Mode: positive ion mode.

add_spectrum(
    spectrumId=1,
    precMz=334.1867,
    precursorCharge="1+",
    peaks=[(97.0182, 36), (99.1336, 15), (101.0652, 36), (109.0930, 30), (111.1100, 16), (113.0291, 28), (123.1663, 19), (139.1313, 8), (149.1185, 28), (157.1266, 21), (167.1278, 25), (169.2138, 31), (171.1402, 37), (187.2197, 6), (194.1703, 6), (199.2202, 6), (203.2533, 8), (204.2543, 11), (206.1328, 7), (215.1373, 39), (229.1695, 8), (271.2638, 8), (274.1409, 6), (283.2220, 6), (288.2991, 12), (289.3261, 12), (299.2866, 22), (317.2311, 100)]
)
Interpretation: Best ion formula, uncertain: C15H28NO7+. A better scan would help confirm this. Observed at 448 s.

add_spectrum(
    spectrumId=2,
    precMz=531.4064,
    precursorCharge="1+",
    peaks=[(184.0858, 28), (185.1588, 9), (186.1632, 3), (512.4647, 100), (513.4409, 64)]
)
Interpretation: Best ion formula, uncertain: C33H55O5+. A better scan would help confirm this. Much of the strong signal is not assigned to this ion. Observed at 465 s.

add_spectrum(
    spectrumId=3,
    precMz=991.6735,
    peaks=[(478.3925, 16), (496.3832, 100), (496.9910, 3), (510.3978, 8), (599.4691, 47, "C30H69N2O5P2+"), (600.1071, 1), (932.7977, 1), (973.8528, 1)]
)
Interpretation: The ion is C48H101N2O14P2+. A better scan would help confirm this. Estimated probability 0.97. Observed at 460 s.

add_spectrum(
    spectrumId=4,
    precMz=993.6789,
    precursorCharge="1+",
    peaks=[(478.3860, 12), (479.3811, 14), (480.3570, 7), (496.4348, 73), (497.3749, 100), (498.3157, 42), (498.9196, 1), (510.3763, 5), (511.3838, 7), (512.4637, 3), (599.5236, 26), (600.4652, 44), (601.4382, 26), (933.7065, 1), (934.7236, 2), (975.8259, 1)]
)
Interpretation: Best ion formula, uncertain: C48H101N2O14P2+. What was isolated is the M+2 isotope of that ion. Estimated probability 0.57. Observed at 453 s.

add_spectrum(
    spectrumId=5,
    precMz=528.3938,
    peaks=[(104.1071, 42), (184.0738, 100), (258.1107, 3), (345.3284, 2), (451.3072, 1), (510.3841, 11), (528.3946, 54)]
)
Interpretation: Precursor loses H2O to 510.3841. Fragments with one fitting formula: 104.1071 C5H14NO+. Possible markers: 104.1071 (choline). No formula scored well. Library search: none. Observed at 466 s.

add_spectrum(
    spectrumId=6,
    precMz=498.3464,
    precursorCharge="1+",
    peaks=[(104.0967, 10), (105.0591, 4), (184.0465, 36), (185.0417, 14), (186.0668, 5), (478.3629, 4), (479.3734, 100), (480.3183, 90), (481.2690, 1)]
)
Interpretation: Best ion formula, uncertain: C24H51NO7P+. What was isolated is the M+2 isotope of that ion. Observed at 459 s.

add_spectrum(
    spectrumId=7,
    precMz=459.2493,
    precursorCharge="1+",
    peaks=[(146.9823, 32, "C2H5NaO4P+"), (176.9929, 1), (257.2482, 1), (313.2749, 27, "C19H37O3+"), (335.2572, 1), (415.2237, 4), (459.2499, 100, "C21H41NaO7P+ (precursor)")]
)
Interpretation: Tentatively C=COP(=O)(O)OCC(O)COC(=O)CCCCCCCCCCCCCCC or a related isomer (C21H41O7P, [M+Na]+). Class: Glycerophospholipids. Estimated probability 0.51. Observed at 451 s.
Structure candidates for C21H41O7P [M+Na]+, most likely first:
- C=COP(=O)(O)OCC(O)COC(=O)CCCCCCCCCCCCCCC: 0.25
- CCCCCCCCCCCCCCCC(=O)OCC(O)COP1(=O)OCCO1 (in silico): 0.10
- other: 0.65

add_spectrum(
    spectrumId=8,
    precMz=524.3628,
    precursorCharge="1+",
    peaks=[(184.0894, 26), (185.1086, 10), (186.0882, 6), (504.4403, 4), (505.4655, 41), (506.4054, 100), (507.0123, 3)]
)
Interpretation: The ion is C26H53NO7P+. What was isolated is the M+2 isotope of that ion. Observed at 467 s.

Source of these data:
Species: Homo sapiens
Acquired on: LTQ Velos ETD
Study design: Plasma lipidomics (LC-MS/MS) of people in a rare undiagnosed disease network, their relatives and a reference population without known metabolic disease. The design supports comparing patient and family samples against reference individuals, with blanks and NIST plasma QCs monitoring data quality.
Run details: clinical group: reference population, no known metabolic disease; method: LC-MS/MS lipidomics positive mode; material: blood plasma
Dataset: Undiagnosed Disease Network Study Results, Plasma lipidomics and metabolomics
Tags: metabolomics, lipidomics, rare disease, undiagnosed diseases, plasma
